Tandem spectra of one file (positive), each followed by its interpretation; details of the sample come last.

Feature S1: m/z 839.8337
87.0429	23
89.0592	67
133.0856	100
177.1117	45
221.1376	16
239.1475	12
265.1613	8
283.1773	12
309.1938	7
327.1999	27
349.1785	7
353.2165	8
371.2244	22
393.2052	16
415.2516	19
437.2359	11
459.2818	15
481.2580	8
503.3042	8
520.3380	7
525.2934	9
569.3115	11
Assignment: Small ions: 89.0592 C4H9O2+, 87.0429 C4H7O2+. Often a marker: 89.0592 (polyethylene glycol unit); isomers are possible. tR 3.9 min.

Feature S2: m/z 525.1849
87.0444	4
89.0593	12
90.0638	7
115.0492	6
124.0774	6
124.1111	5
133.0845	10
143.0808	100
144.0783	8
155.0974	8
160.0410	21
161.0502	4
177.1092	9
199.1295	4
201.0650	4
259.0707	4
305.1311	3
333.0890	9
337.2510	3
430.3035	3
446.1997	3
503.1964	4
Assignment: Small ions: 143.0808 C6H11N2O2+, 124.1111 C8H14N+, 115.0492 C4H7N2O2+, 89.0593 C4H9O2+. tR 4.0 min.

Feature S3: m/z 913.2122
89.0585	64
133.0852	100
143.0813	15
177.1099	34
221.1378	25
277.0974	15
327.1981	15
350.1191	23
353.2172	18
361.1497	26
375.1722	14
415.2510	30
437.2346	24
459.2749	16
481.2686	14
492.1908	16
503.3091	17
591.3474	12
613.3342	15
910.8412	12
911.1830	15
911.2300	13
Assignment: Small ions: 89.0585 C4H9O2+. Often a marker: 89.0585 (polyethylene glycol unit); isomers are possible. tR 4.0 min.

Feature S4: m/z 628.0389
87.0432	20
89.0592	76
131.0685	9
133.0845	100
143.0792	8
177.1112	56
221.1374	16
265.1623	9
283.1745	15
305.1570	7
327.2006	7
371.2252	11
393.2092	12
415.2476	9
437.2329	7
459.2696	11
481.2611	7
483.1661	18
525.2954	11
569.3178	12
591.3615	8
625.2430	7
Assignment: Small ions: 89.0592 C4H9O2+, 87.0432 C4H7O2+. Often a marker: 89.0592 (polyethylene glycol unit); isomers are possible. tR 3.9 min.

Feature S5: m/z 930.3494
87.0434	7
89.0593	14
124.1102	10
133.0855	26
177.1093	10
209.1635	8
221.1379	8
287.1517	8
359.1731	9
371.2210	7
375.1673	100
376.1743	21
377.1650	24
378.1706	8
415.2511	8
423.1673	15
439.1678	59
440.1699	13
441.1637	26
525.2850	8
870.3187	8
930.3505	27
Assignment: Small ions: 89.0593 C4H9O2+, 87.0434 C4H7O2+. tR 4.0 min.

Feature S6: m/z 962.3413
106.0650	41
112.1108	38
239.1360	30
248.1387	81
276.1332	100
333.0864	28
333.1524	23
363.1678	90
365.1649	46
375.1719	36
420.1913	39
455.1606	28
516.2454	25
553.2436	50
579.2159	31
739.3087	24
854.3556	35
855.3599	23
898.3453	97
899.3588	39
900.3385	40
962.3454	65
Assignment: Small ions: 106.0650 C7H8N+. tR 3.9 min.

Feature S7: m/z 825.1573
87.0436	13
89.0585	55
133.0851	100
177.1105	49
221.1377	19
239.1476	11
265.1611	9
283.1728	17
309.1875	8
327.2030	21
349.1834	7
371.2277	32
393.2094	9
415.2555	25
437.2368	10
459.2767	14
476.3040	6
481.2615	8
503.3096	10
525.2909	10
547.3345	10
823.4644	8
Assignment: Small ions: 89.0585 C4H9O2+, 87.0436 C4H7O2+. Often a marker: 89.0585 (polyethylene glycol unit); isomers are possible. tR 3.9 min.

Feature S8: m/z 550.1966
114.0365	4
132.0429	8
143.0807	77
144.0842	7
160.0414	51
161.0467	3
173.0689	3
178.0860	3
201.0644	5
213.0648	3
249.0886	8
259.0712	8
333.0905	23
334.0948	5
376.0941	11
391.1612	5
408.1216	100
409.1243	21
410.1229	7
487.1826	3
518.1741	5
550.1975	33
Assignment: [M+H]+ of C24H31N5O8S; a weak lead is CCN1CCN(C(=O)NC(C(=O)NC(C(=O)OC)C2NC(C(=O)O)C(C)(C)S2)c2ccccc2)C(=O)C1=O or something close to it. tR 3.9 min.
Structure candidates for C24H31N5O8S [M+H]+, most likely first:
  CCN1CCN(C(=O)NC(C(=O)NC(C(=O)OC)C2NC(C(=O)O)C(C)(C)S2)c2ccccc2)C(=O)C1=O (0.61)
  other (0.39)
Peak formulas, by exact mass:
  114.0365 = C5H8NS+
  143.0807 = C6H11N2O2+
  160.0414 = C6H10NO2S+
  333.0905 = C16H17N2O4S+
  376.0941 = C17H18N3O5S+ (loss of C7H14N2O3)
  408.1216 = C18H22N3O6S+ (loss of C6H10N2O2)
  410.1229 = C22H20NO7+ (loss of C2H12N4OS)
  550.1975 = C24H32N5O8S+ precursor

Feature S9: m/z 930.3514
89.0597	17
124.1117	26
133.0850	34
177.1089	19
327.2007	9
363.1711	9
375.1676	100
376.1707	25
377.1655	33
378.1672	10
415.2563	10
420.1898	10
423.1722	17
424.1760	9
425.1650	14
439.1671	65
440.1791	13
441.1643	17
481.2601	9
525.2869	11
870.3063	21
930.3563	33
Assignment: Small ions: 124.1117 C8H14N+, 89.0597 C4H9O2+. Often a marker: 89.0597 (polyethylene glycol unit); isomers are possible. tR 4.0 min.

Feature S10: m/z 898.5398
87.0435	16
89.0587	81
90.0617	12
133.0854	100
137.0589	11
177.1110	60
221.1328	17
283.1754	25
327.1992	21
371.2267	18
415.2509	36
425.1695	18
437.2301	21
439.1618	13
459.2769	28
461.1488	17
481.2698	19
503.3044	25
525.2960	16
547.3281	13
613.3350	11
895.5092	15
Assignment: Small ions: 89.0587 C4H9O2+, 87.0435 C4H7O2+. Often a marker: 89.0587 (polyethylene glycol unit); isomers are possible. tR 4.0 min.

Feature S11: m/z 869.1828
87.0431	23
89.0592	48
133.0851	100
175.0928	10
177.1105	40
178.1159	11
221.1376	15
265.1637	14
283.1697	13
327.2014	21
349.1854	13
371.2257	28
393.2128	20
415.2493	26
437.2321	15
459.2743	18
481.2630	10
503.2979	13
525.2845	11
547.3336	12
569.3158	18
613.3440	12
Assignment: Small ions: 89.0592 C4H9O2+, 87.0431 C4H7O2+. Often a marker: 89.0592 (polyethylene glycol unit); isomers are possible. tR 3.9 min.

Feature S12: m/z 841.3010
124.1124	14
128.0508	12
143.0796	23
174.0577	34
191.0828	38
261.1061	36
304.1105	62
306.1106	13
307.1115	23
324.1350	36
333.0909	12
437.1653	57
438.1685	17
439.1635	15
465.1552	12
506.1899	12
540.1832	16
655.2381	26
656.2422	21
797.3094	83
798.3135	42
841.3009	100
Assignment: Tentative composition C38H49N8O10S2+. tR 4.1 min.
Structure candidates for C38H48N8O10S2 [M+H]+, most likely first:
  CCN1CCN(C(=O)NC(C(=O)NC(C(=O)NC(C(=O)NCC2NC(C(=O)O)C(C)(C)S2)c2ccccc2)C2NC(C(=O)O)C(C)(C)S2)c2ccccc2)C(=O)C1=O (in silico) (0.15)
  other (0.85)
Peak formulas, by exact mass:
  124.1124 = C8H14N+
  174.0577 = C7H12NO2S+
  797.3094 = C37H49N8O8S2+ (loss of CO2)
  841.3009 = C38H49N8O10S2+ precursor

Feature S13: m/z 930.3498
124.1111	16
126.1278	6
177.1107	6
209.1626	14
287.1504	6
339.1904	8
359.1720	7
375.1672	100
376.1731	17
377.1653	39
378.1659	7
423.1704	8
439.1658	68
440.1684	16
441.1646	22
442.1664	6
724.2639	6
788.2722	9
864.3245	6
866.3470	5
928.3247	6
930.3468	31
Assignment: Small ions: 126.1278 C8H16N+, 124.1111 C8H14N+. tR 4.0 min.

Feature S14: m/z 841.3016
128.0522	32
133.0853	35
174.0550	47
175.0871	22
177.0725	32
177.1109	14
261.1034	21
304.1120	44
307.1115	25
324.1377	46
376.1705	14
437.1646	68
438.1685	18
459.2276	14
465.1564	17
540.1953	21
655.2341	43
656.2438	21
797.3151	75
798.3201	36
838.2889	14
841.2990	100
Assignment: Tentative composition C38H49N8O10S2+. tR 4.0 min.
Structure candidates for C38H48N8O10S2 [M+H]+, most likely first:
  CCN1CCN(C(=O)NC(C(=O)NC(C(=O)NC(C(=O)NCC2NC(C(=O)O)C(C)(C)S2)c2ccccc2)C2NC(C(=O)O)C(C)(C)S2)c2ccccc2)C(=O)C1=O (in silico) (0.15)
  other (0.85)
Peak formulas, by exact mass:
  128.0522 = C6H10NS+
  175.0871 = C10H11N2O+
  841.2990 = C38H49N8O10S2+ precursor

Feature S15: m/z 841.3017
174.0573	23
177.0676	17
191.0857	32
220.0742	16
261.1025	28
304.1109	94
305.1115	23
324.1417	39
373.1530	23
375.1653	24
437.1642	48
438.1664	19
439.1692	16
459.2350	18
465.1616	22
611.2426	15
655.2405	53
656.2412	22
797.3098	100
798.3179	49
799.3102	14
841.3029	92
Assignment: Tentative composition C38H49N8O10S2+. tR 4.0 min.
Structure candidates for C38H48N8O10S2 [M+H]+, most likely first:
  CCN1CCN(C(=O)NC(C(=O)NC(C(=O)NC(C(=O)NCC2NC(C(=O)O)C(C)(C)S2)c2ccccc2)C2NC(C(=O)O)C(C)(C)S2)c2ccccc2)C(=O)C1=O (in silico) (0.15)
  other (0.85)
Peak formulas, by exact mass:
  174.0573 = C7H12NO2S+
  191.0857 = C15H11+
  797.3098 = C37H49N8O8S2+ (loss of CO2)
  841.3029 = C38H49N8O10S2+ precursor

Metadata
Sample origin: Homo sapiens
Acquired on: maXis
Study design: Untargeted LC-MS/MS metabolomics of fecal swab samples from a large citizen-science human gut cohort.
Clinical group: unhealthy (not otherwise specified)
Material: feces
Extract: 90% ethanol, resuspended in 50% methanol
Dataset: AmericanGut3K dataset
